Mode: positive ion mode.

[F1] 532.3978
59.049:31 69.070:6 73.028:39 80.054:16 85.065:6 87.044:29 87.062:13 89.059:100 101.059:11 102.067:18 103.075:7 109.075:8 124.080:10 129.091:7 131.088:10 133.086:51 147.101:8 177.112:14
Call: Fragments with one fitting formula: 147.101 C7H15O3+, 129.091 C7H13O2+, 103.075 C5H11O2+, 101.059 C5H9O2+, 89.059 C4H9O2+, 87.044 C4H7O2+, 85.065 C5H9O+, 73.028 C3H5O2+, 69.070 C5H9+, 59.049 C3H7O+. RT = 1910 s

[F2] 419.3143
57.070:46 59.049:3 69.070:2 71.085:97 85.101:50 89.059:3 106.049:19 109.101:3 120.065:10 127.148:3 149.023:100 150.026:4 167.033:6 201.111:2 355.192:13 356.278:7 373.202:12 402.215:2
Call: Fragments with one fitting formula: 120.065 C4H10NO3+, 106.049 C3H8NO3+, 85.101 C6H13+, 71.085 C5H11+, 57.070 C4H9+. Formula candidates: C26H43O4+ (66% of fragment height). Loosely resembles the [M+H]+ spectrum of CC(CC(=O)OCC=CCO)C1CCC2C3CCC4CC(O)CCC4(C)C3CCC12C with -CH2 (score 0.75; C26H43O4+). RT = 1909 s

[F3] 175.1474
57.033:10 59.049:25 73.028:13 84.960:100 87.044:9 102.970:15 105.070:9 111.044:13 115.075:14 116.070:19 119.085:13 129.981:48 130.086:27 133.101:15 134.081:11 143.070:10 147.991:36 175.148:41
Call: The ion is C13H19+. This ion alone may not settle the call. Much of the strong signal is not assigned to this ion. RT = 1915 s

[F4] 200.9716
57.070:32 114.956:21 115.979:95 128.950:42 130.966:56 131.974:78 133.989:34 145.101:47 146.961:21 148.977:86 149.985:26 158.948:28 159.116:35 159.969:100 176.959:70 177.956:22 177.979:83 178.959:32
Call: Reads as inorganic or metal-containing ion. RT = 1908 s

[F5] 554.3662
59.049:26[C3H7O+] 73.028:33[C3H5O2+] 73.065:6[C4H9O+] 80.054:12 85.065:9[C5H9O+] 87.044:30[C4H7O2+] 87.062:12 89.059:100 101.060:12[C5H9O2+] 102.067:15 103.075:11[C5H11O2+] 109.075:11 124.080:7 129.091:9[C7H13O2+] 131.088:8 133.086:56 147.101:10[C7H15O3+] 177.112:17
Call: Tentative composition C30H52NO8+. RT = 1915 s

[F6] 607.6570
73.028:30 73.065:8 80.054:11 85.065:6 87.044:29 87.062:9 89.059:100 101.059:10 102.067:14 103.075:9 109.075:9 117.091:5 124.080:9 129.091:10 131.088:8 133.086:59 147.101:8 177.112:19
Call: Fragments with one fitting formula: 147.101 C7H15O3+, 129.091 C7H13O2+, 117.091 C6H13O2+, 103.075 C5H11O2+, 101.059 C5H9O2+, 89.059 C4H9O2+, 87.044 C4H7O2+, 85.065 C5H9O+, 73.065 C4H9O+, 73.028 C3H5O2+. RT = 1903 s

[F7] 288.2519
57.070:100[C4H9+] 59.049:8[C3H7O+] 69.070:6[C5H9+] 71.085:80[C5H11+] 73.028:6[C3H5O2+] 85.101:54[C6H13+] 87.044:53[C4H7O2+] 88.076:6[C4H10NO+] 89.059:29 95.085:6[C7H11+] 106.086:12[C4H12NO2+] 107.070:24[C4H11O3+] 109.101:7[C8H13+] 144.065:12 227.200:94[C14H27O2+] 228.204:10 237.908:17 242.175:11
Call: Ion C16H34NO3+, likely [M+H]+ of C16H33NO3; structure open. RT = 1912 s

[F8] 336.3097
57.070:29[C4H9+] 59.049:16[C3H7O+] 71.085:26[C5H11+] 73.065:2 85.101:21[C6H13+] 87.044:33[C4H7O2+] 89.059:100 90.063:3 97.101:2 99.117:3 107.070:6[C4H11O3+] 133.086:28 151.096:52[C6H15O4+] 152.099:2 319.283:4
Call: [M+NH4]+ of C18H38O4; a weak lead is Triethylene Glycol Monododecyl Ether, CCCCCCCCCCCCOCCOCCOCCO or something close to it. RT = 1912 s.
Ranked candidates for C18H38O4 [M+NH4]+: 50% Triethylene Glycol Monododecyl Ether, CCCCCCCCCCCCOCCOCCOCCO | 50% not listed

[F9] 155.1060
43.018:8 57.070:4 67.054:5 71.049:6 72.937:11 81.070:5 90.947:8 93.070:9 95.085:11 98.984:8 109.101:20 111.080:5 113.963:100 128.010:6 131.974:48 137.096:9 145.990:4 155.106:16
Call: Ion C9H15O2+, likely [M+H]+ of C9H14O2; structure open. Much of the strong signal is not assigned to this ion. RT = 1905 s

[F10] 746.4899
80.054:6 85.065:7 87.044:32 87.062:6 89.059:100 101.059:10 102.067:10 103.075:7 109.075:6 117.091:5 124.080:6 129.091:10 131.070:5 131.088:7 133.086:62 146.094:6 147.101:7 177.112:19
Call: Fragments with one fitting formula: 147.101 C7H15O3+, 129.091 C7H13O2+, 117.091 C6H13O2+, 103.075 C5H11O2+, 101.059 C5H9O2+, 89.059 C4H9O2+, 87.044 C4H7O2+, 85.065 C5H9O+. RT = 1910 s

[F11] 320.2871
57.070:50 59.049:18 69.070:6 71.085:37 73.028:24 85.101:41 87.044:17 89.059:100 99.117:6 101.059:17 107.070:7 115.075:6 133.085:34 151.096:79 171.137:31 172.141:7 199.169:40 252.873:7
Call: Fragments with one fitting formula: 115.075 C6H11O2+, 107.070 C4H11O3+, 101.059 C5H9O2+, 99.117 C7H15+, 89.059 C4H9O2+, 87.044 C4H7O2+, 85.101 C6H13+, 73.028 C3H5O2+, 71.085 C5H11+, 69.070 C5H9+, 59.049 C3H7O+, 57.070 C4H9+. RT = 1905 s

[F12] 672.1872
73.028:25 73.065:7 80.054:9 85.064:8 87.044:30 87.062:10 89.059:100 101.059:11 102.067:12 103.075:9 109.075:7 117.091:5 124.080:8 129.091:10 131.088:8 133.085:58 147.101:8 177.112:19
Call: Fragments with one fitting formula: 147.101 C7H15O3+, 129.091 C7H13O2+, 117.091 C6H13O2+, 103.075 C5H11O2+, 101.059 C5H9O2+, 89.059 C4H9O2+, 87.044 C4H7O2+, 85.064 C5H9O+, 73.065 C4H9O+, 73.028 C3H5O2+. Formula candidates: C30H35NNaO15+ (78% of fragment height). RT = 1908 s

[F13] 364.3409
57.070:33[C4H9+] 59.049:15[C3H7O+] 69.070:5[C5H9+] 71.085:27[C5H11+] 74.096:46 85.101:21[C6H13+] 87.044:44[C4H7O2+] 89.059:100 90.063:5 101.059:7[C5H9O2+] 107.070:6[C4H11O3+] 133.086:33 134.089:4 151.096:51[C6H15O4+] 169.045:4 171.137:6[C10H19O2+] 195.122:4 319.284:5[C18H39O4+]
Call: Tentative composition C20H46NO4+. RT = 1912 s

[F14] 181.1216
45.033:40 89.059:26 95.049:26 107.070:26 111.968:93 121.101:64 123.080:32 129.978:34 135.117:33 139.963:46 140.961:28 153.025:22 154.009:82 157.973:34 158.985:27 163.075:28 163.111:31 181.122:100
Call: Ion C11H17O2+, likely [M+H]+ of C11H16O2; structure open. RT = 1908 s

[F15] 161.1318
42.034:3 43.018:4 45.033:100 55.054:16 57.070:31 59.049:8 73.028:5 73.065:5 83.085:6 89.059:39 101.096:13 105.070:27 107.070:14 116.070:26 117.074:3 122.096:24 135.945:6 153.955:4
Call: The ion is C12H17+. This ion alone may not settle the call. Much of the strong signal is not assigned to this ion. RT = 1904 s

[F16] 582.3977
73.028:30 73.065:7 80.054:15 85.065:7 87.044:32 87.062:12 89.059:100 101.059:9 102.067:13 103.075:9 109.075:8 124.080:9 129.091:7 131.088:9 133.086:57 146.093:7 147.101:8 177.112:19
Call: Formula candidates: C32H56NO8+ (79% of fragment height). If C32H56NO8+: main product ions: 147.101 C7H15O3+, 129.091 C7H13O2+, 103.075 C5H11O2+, 101.059 C5H9O2+, 87.044 C4H7O2+, 85.065 C5H9O+, 73.065 C4H9O+, 73.028 C3H5O2+. RT = 1910 s

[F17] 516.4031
59.049:31[C3H7O+] 69.070:11[C5H9+] 73.028:40[C3H5O2+] 80.054:16 81.070:12[C6H9+] 87.044:26[C4H7O2+] 87.062:23 89.059:100 101.059:10[C5H9O2+] 102.067:17 103.075:10[C5H11O2+] 109.075:10 109.101:14[C8H13+] 124.080:14 133.086:50 143.106:12[C8H15O2+] 177.111:12 299.061:20
Call: Tentative composition C32H54NO4+. RT = 1902 s

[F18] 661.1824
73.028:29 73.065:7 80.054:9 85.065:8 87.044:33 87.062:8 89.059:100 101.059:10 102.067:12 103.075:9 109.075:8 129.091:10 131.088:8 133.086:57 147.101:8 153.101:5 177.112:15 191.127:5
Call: Fragments with one fitting formula: 153.101 C8H13N2O+, 147.101 C7H15O3+, 129.091 C7H13O2+, 103.075 C5H11O2+, 101.059 C5H9O2+, 89.059 C4H9O2+, 87.044 C4H7O2+, 85.065 C5H9O+, 73.065 C4H9O+, 73.028 C3H5O2+. RT = 1917 s

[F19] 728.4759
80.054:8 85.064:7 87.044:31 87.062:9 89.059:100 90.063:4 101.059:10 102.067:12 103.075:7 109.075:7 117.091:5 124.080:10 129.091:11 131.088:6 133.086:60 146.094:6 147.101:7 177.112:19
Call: Fragments with one fitting formula: 147.101 C7H15O3+, 129.091 C7H13O2+, 103.075 C5H11O2+, 101.059 C5H9O2+, 89.059 C4H9O2+, 87.044 C4H7O2+, 85.064 C5H9O+. Formula candidates: C35H70NO14+ (77% of fragment height). RT = 1911 s

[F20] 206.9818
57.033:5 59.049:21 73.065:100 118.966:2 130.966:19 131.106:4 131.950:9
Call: No annotation. RT = 1917 s

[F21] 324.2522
57.070:7[C4H9+] 59.049:16[C3H7O+] 69.070:7[C5H9+] 73.028:12[C3H5O2+] 81.070:11[C6H9+] 87.044:22[C4H7O2+] 89.059:7 90.055:100[C3H8NO2+] 95.085:15[C7H11+] 97.065:5[C6H9O+] 101.059:11[C5H9O2+] 109.101:9[C8H13+] 115.075:12[C6H11O2+] 121.101:7[C9H13+] 135.116:7[C10H15+] 161.132:9[C12H17+] 217.895:5 324.254:8[precursor]
Call: Ion C19H34NO3+, likely [M+H]+ of C19H33NO3; structure open. Class: Carboxylic acids and derivatives. RT = 1915 s

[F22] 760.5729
80.054:7 85.065:8[C5H9O+] 87.044:36[C4H7O2+] 87.062:5 89.059:100[C4H9O2+] 101.059:12[C5H9O2+] 102.067:8 103.075:8[C5H11O2+] 109.075:6 117.091:19[C6H13O2+] 124.080:8 129.091:12[C7H13O2+] 131.070:5[C6H11O3+] 131.088:8 133.086:62 147.101:9[C7H15O3+] 177.112:18[C8H17O4+] 191.128:6[C9H19O4+]
Call: Ion C38H82NO13+, likely [M+NH4]+ of C38H78O13; structure open. RT = 1915 s

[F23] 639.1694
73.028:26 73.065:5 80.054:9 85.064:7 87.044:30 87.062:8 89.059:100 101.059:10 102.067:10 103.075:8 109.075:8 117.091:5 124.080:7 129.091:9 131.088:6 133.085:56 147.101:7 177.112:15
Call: Fragments with one fitting formula: 147.101 C7H15O3+, 129.091 C7H13O2+, 103.075 C5H11O2+, 101.059 C5H9O2+, 89.059 C4H9O2+, 87.044 C4H7O2+, 85.064 C5H9O+, 73.065 C4H9O+, 73.028 C3H5O2+. Formula candidates: C32H31O14+ (81% of fragment height); C20H35N2O21+ (81% of fragment height). RT = 1906 s

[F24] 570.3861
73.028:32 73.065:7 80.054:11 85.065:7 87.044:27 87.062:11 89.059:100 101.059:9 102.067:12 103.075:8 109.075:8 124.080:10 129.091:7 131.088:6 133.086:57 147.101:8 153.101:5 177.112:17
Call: Fragments with one fitting formula: 153.101 C8H13N2O+, 147.101 C7H15O3+, 129.091 C7H13O2+, 103.075 C5H11O2+, 101.059 C5H9O2+, 89.059 C4H9O2+, 87.044 C4H7O2+, 85.065 C5H9O+, 73.065 C4H9O+, 73.028 C3H5O2+. RT = 1909 s

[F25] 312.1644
59.049:5[C3H7O+] 69.070:5[C5H9+] 73.028:100[C3H5O2+] 81.070:7[C6H9+] 89.059:41[C4H9O2+] 91.054:14[C7H7+] 95.085:5[C7H11+] 98.984:9 109.101:7[C8H13+] 133.086:43 149.023:5[C8H5O3+] 151.096:5[C6H15O4+] 177.111:8[C8H17O4+] 220.905:7 230.890:9 239.148:45[C10H23O6+] 248.900:22 266.911:7
Call: Ion C12H26NO8+, likely [M+NH4]+ of C12H22O8; structure open. RT = 1915 s.
Ranked candidates for C12H22O8 [M+NH4]+: 14% O=COCCOCCOCCOCCOCCOC=O (in silico) | 7% O=C(O)CCOCCOCCOCCOCCC(=O)O | 79% not listed

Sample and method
Organism or sample type: Archangium primigenium
MS platform: Orbitrap Fusion
Method: Orbitrap Fusion
Project: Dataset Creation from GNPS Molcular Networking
Tags: Archangium
